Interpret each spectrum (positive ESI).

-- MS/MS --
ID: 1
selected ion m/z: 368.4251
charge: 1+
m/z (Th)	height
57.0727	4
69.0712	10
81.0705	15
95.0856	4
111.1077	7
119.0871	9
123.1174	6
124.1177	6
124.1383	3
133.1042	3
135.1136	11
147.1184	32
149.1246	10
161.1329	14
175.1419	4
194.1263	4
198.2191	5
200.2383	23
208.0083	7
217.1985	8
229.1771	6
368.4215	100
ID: Fragments with one fitting formula: 161.1329 C12H17+, 95.0856 C7H11+. tR 188 s.

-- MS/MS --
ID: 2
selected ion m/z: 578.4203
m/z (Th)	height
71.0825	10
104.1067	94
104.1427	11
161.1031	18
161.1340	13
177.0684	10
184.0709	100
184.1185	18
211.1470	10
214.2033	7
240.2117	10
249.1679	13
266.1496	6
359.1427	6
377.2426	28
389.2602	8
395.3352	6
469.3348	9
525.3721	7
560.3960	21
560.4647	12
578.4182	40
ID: The ion is C30H61NO7P+. tR 191 s.

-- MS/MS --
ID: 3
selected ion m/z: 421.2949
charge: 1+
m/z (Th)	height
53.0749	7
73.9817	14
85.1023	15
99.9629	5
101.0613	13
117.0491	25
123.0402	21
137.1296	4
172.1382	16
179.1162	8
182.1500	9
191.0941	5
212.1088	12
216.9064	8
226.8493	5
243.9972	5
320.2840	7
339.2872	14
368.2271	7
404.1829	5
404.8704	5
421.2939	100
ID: Ion formula probably C23H42NaO5+. This ion alone may not settle the call. tR 191 s.

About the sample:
Species: Mus musculus
Method: Q-TOF positive mode, MS/MS, CSH column
Title: Metabolomics Workbench ST000321 - GNPS - Effects of LGG on current drinkers gut metabolism
